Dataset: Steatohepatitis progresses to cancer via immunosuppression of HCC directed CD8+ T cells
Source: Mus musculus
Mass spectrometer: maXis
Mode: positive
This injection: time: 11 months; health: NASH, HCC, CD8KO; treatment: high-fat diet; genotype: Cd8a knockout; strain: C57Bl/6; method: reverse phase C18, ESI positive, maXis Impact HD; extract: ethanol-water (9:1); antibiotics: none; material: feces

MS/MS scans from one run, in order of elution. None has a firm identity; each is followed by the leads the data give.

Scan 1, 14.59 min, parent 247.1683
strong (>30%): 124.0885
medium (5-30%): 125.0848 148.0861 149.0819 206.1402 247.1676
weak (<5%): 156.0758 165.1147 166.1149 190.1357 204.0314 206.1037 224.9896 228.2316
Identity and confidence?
Best ion formula, uncertain: C12H19N6+. This scan alone may not settle the call.
Fragment ions: 247.1676 C12H19N6+ (precursor); 206.1402 C10H16N5+ (C2H3N lost); 149.0819 C7H9N4+ (C5H10N2 lost); 124.0885 C6H10N3+

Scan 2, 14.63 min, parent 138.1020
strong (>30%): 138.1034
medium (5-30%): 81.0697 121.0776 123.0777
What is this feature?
Likely formula C7H11N3 ([M+H]+, ion C7H12N3+).
Fragment ions: 138.1034 C7H12N3+ (precursor); 121.0776 C7H9N2+ (NH3 lost); 81.0697 C6H9+ (CH3N3 lost)
Possible structures for C7H11N3 [M+H]+ (probability): 3-methyl-4-propan-2-ylidene-1H-pyrazol-5-imine, CC1=NNC(=N)C1=C(C)C: 0.40; 2,4,6-triaminotoluene, Cc1c(N)cc(N)cc1N: 0.16; 4-N,6-dimethylpyridine-3,4-diamine, CNc1cc(C)ncc1N: 0.05; other: 0.39

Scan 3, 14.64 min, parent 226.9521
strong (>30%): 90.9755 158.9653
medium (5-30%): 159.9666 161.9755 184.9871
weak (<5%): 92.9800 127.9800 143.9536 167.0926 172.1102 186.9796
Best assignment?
Likely inorganic or metal-containing ion.

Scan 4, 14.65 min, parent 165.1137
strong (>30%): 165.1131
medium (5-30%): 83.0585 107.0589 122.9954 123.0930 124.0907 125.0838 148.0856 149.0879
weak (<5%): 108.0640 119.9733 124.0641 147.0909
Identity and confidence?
Best ion formula, uncertain: C8H13N4+. This scan alone may not settle the call.

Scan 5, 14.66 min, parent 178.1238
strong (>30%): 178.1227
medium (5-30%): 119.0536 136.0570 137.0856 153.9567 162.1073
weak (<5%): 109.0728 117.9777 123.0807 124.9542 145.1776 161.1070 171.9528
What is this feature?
Composition C11H16NO+; not identified further. This scan alone may not settle the call.

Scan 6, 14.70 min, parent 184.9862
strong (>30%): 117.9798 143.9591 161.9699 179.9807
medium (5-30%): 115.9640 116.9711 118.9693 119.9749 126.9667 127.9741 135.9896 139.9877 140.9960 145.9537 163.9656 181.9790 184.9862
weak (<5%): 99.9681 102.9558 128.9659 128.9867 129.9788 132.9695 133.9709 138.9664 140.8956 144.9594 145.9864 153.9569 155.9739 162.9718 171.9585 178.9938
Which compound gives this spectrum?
Likely inorganic or metal-containing ion.

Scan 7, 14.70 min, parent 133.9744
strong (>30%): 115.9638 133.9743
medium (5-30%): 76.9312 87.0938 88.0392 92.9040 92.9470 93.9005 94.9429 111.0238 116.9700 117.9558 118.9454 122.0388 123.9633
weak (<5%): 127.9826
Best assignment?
Likely inorganic or metal-containing ion.

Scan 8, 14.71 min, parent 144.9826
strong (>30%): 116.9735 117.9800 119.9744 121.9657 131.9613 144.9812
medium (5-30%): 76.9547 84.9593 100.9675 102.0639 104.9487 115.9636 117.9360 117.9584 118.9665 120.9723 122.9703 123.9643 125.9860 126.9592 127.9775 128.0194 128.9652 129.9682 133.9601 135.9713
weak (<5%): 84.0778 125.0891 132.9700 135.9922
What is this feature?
Likely inorganic or metal-containing ion.

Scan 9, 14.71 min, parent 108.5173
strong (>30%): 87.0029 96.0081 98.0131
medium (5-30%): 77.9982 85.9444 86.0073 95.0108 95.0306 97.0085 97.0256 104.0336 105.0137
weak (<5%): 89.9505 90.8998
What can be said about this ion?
Not annotated.

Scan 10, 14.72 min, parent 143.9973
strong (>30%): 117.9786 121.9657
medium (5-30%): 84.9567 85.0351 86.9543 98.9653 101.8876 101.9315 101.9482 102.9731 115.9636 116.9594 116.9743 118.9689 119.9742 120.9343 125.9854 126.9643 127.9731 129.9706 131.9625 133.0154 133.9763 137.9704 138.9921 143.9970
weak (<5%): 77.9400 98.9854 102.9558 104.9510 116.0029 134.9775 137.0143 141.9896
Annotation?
Likely inorganic or metal-containing ion.

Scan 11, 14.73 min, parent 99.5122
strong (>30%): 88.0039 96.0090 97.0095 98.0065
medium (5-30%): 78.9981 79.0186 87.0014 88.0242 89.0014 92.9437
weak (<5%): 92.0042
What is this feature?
No confident match or formula.

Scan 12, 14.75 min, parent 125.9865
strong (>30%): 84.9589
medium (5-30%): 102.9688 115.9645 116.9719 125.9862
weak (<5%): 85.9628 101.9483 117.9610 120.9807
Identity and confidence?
Likely inorganic or metal-containing ion.

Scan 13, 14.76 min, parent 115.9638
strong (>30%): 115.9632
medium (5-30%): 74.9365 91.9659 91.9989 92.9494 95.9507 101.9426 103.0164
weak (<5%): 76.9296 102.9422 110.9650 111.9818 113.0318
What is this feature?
Likely inorganic or metal-containing ion. This scan alone may not settle the call.

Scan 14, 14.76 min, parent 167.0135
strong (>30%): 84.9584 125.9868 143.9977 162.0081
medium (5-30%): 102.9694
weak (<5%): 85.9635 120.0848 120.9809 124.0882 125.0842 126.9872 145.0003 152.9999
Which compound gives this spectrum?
Likely inorganic or metal-containing ion.

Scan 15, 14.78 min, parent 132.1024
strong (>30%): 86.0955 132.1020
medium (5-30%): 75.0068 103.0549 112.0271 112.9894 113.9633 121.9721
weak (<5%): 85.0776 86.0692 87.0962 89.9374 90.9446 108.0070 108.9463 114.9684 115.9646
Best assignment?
Likely formula C6H13NO2 ([M+H]+, ion C6H14NO2+). Class: Carboxylic acids and derivatives. This scan alone may not settle the call.
Fragment ions: 132.1020 C6H14NO2+ (precursor); 86.0955 C5H12N+ (CH2O2 lost)
Possible structures for C6H13NO2 [M+H]+ (probability): Leucine, CC(C)CC(N)C(=O)O: 0.08; Isoleucine, CCC(C)C(N)C(=O)O: 0.03; other: 0.89

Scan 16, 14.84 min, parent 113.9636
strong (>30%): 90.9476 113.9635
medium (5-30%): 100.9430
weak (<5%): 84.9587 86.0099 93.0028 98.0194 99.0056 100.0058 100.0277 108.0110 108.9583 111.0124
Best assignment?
Likely inorganic or metal-containing ion.
